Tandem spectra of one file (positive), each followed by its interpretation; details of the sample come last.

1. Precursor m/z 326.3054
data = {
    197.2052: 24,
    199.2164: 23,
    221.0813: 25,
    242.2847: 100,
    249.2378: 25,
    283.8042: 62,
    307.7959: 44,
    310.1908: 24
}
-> Ion formula C20H40NO2+; adduct and structure open. Much of the strong signal is not assigned to this ion. Elutes at 1266 s.

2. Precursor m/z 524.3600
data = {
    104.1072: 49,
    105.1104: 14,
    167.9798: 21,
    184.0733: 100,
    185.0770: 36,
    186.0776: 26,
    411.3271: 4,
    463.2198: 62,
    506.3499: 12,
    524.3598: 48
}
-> Mass differences fit H2O to 506.3499. Fragments with one fitting formula: 104.1072 C5H14NO+. Often a marker: 104.1072 (choline); isomers are possible. No confident formula. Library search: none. Elutes at 1267 s.

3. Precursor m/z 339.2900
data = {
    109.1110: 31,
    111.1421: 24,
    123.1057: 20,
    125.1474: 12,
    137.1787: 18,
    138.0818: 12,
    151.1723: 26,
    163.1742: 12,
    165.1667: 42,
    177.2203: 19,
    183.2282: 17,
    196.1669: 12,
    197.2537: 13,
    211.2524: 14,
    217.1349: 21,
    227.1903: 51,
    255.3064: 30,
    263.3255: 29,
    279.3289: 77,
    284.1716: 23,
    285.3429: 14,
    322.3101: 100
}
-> Ion formula C21H39O3+; adduct and structure open. This scan alone may not settle the call. Much of the strong signal is not assigned to this ion. Elutes at 1274 s.

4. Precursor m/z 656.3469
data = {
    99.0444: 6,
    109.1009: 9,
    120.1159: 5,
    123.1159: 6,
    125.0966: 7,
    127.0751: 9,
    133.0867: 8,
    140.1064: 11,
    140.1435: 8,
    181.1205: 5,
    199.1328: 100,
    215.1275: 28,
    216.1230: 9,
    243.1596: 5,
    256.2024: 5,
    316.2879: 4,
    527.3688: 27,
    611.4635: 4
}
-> Fragments with one fitting formula: 140.1435 C9H18N+, 133.0867 C6H13O3+, 109.1009 C8H13+. No confident formula. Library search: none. Elutes at 1280 s.

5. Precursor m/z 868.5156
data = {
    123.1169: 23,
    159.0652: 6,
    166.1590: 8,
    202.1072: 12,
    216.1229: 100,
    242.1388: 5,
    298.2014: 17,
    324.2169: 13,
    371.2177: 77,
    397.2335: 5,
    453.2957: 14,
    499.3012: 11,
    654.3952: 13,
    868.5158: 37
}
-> Fragments with one fitting formula: 166.1590 C11H20N+, 123.1169 C9H15+. No confident formula. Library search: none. Elutes at 1282 s.

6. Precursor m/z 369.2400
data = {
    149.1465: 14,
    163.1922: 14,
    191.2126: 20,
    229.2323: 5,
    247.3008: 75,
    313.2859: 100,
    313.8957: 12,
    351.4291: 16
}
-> Ion formula C24H33O3+; adduct and structure open. This scan alone may not settle the call. Much of the strong signal is not assigned to this ion. Elutes at 1285 s.

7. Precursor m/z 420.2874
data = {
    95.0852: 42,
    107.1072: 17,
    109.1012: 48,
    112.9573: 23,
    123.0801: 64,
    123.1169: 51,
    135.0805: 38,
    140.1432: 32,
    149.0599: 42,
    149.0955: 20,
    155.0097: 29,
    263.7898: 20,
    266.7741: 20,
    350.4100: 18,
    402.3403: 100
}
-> Fragments with one fitting formula: 140.1432 C9H18N+, 123.1169 C9H15+, 109.1012 C8H13+, 95.0852 C7H11+. No confident formula. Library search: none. Elutes at 1290 s.

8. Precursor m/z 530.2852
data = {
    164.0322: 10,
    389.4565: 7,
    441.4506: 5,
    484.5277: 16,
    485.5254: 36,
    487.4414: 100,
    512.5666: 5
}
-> Ion formula C24H46NNaO8P+; adduct and structure open. This scan alone may not settle the call. Much of the strong signal is not assigned to this ion. Elutes at 1294 s.

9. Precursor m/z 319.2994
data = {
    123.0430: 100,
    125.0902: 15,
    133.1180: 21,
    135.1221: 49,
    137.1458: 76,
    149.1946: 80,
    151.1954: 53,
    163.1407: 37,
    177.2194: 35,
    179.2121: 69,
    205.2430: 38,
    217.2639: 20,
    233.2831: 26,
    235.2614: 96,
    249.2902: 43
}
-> Ion formula C22H39O+; adduct and structure open. This scan alone may not settle the call. Much of the strong signal is not assigned to this ion. Elutes at 1301 s.

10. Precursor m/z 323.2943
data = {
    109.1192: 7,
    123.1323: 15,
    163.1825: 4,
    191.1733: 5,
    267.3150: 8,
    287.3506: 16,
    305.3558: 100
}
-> Ion formula C21H39O2+; adduct and structure open. This scan alone may not settle the call. Much of the strong signal is not assigned to this ion. Elutes at 1301 s.

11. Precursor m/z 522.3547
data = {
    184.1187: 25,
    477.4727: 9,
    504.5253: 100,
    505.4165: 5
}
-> Ion formula C26H53NO7P+; adduct and structure open. This scan alone may not settle the call. Much of the strong signal is not assigned to this ion. Elutes at 1304 s.

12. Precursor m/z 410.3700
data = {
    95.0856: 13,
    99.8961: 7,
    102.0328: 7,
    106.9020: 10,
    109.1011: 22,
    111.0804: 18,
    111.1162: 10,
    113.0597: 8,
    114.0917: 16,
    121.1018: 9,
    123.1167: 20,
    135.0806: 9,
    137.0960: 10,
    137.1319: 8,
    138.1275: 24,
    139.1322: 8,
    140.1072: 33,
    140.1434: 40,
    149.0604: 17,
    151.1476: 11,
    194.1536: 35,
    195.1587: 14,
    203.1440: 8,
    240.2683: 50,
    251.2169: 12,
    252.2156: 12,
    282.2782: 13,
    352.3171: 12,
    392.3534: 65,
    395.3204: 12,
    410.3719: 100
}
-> Fragments with one fitting formula: 140.1434 C9H18N+, 138.1275 C9H16N+, 123.1167 C9H15+, 121.1018 C9H13+, 111.1162 C8H15+, 109.1011 C8H13+, 95.0856 C7H11+. No confident formula. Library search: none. Elutes at 1304 s.

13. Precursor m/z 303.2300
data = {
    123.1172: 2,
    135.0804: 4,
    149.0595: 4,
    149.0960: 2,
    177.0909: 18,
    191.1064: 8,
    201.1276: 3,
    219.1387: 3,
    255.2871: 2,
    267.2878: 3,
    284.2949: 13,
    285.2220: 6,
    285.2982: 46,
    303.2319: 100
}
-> Tentative composition C20H31O2+. Elutes at 1308 s.

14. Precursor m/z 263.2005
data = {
    95.0856: (4, "C7H11+ (C10H16O2 lost)"),
    97.1013: (16, "C7H13+ (C10H14O2 lost)"),
    107.0492: (6, "C7H7O+ (C10H20O lost)"),
    109.1013: (4, "C8H13+ (C9H14O2 lost)"),
    123.0807: (2, "C8H11O+ (C9H16O lost)"),
    123.1169: (16, "C9H15+ (C8H12O2 lost)"),
    132.1383: 6,
    133.0648: (15, "C9H9O+ (C8H18O lost)"),
    135.0805: (29, "C9H11O+ (C8H16O lost)"),
    137.0960: (2, "C9H13O+ (C8H14O lost)"),
    147.0805: (6, "C10H11O+ (C7H16O lost)"),
    149.0600: (3, "C9H9O2+ (C8H18 lost)"),
    149.0961: (6, "C10H13O+ (C7H14O lost)"),
    151.0754: (9, "C9H11O2+ (C8H16 lost)"),
    161.0961: (50, "C11H13O+ (C6H14O lost)"),
    163.1117: (7, "C11H15O+ (C6H12O lost)"),
    165.0910: (5, "C10H13O2+ (C7H14 lost)"),
    175.1117: (7, "C12H15O+ (C5H12O lost)"),
    179.1067: (3, "C11H15O2+ (C6H12 lost)"),
    189.1275: (4, "C13H17O+ (C4H10O lost)"),
    245.1900: (5, "C17H25O+ (H2O lost)"),
    245.2263: 3,
    263.2005: (100, "precursor")
}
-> Ion C17H27O2+, likely [M+H]+ of C17H26O2; structure open. Elutes at 1312 s.

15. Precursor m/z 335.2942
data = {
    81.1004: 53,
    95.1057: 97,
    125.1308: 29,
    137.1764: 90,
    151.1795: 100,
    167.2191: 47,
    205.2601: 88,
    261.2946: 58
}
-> Ion formula C22H39O2+; adduct and structure open. This scan alone may not settle the call. Much of the strong signal is not assigned to this ion. Elutes at 1316 s.

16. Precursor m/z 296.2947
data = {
    95.0859: (2, "C7H11+"),
    97.1013: (23, "C7H13+ (C12H25NO lost)"),
    98.0968: (1, "C6H12N+ (C13H26O lost)"),
    100.0758: (1, "C5H10NO+ (C14H28 lost)"),
    109.1015: (2, "C8H13+ (C11H25NO lost)"),
    111.1170: (17, "C8H15+ (C11H23NO lost)"),
    114.0915: (4, "C6H12NO+ (C13H26 lost)"),
    123.1168: (1, "C9H15+ (C10H23NO lost)"),
    125.1325: (6, "C9H17+ (C10H21NO lost)"),
    128.1071: (4, "C7H14NO+ (C12H24 lost)"),
    142.1227: (5, "C8H16NO+ (C11H22 lost)"),
    156.1384: (5, "C9H18NO+ (C10H20 lost)"),
    170.1539: (6, "C10H20NO+ (C9H18 lost)"),
    184.1696: (7, "C11H22NO+ (C8H16 lost)"),
    198.1852: (6, "C12H24NO+ (C7H14 lost)"),
    212.2006: (5, "C13H26NO+ (C6H12 lost)"),
    226.2163: (4, "C14H28NO+ (C5H10 lost)"),
    240.2321: (4, "C15H30NO+ (C4H8 lost)"),
    243.2109: 1,
    254.2488: (1, "C16H32NO+ (C3H6 lost)"),
    267.2682: (1, "C18H35O+ (CH3N lost)"),
    278.2477: 3,
    278.2838: (1, "C19H36N+ (H2O lost)"),
    279.2315: 1,
    296.2951: (100, "precursor")
}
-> Ion C19H38NO+, likely [M+H]+ of C19H37NO; structure open. Elutes at 1322 s.

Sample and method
Sample origin: Homo sapiens
MS platform: LTQ Orbitrap Velos
Sample metadata: method: lipidomics LC-MS/MS positive mode, HSS T3 column, LTQ Orbitrap Velos; time: 48 h; material: primary human airway epithelial cells; treatment: icMERS-CoV infection
Project: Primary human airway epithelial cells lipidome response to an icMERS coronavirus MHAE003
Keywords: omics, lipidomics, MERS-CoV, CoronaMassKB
